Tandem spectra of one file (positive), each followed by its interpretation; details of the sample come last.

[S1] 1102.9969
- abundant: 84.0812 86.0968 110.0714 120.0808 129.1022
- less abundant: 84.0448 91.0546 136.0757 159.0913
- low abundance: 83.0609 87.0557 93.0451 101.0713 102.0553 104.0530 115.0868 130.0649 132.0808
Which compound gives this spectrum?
By mass alone: 159.0913 C10H11N2+, 136.0757 C8H10NO+, 132.0808 C9H10N+, 130.0649 C9H8N+, 129.1022 C6H13N2O+, 120.0808 C8H10N+, 115.0868 C5H11N2O+, 110.0714 C5H8N3+, 102.0553 C4H8NO2+, 101.0713 C4H9N2O+, 93.0451 C5H5N2+, 91.0546 C7H7+, 87.0557 C3H7N2O+, 86.0968 C5H12N+, 84.0812 C5H10N+, 84.0448 C4H6NO+, 83.0609 C4H7N2+. Commonly read as 136.0757 (tyrosine immonium), 120.0808 (phenylalanine immonium), 110.0714 (histidine immonium), though other structures fit. Formula: undetermined. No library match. Retention 348 s.

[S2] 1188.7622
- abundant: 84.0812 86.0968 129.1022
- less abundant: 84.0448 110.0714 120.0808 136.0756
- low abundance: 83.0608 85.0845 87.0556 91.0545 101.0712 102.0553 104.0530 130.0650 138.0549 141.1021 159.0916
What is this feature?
Ion formula probably C63H106N5O16+. Estimated probability 0.59. Retention 354 s.
Fragment ions: 83.0608 C4H7N2+ | 84.0448 C4H6NO+ | 84.0812 C5H10N+ | 86.0968 C5H12N+ | 87.0556 C3H7N2O+ | 91.0545 C7H7+ | 101.0712 C4H9N2O+ | 102.0553 C4H8NO2+ | 110.0714 C5H8N3+ | 120.0808 C8H10N+ | 129.1022 C6H13N2O+ | 130.0650 C9H8N+ | 136.0756 C8H10NO+ | 138.0549 C7H8NO2+ | 141.1021 C7H13N2O+ | 159.0916 C10H11N2+

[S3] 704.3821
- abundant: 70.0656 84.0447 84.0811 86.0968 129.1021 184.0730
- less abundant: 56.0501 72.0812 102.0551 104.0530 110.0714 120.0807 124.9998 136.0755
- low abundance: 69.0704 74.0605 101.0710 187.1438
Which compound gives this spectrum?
By mass alone: 120.0807 C8H10N+, 110.0714 C5H8N3+, 102.0551 C4H8NO2+, 101.0710 C4H9N2O+, 86.0968 C5H12N+, 84.0811 C5H10N+, 84.0447 C4H6NO+, 74.0605 C3H8NO+, 72.0812 C4H10N+, 70.0656 C4H8N+, 69.0704 C5H9+, 56.0501 C3H6N+. Commonly read as 120.0807 (phenylalanine immonium), 110.0714 (histidine immonium), 84.0811 (lysine or pipecolate immonium), though other structures fit. Formula: undetermined. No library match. Retention 350 s.

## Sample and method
Acquired on: Q Exactive Plus
Run type: blank
Method: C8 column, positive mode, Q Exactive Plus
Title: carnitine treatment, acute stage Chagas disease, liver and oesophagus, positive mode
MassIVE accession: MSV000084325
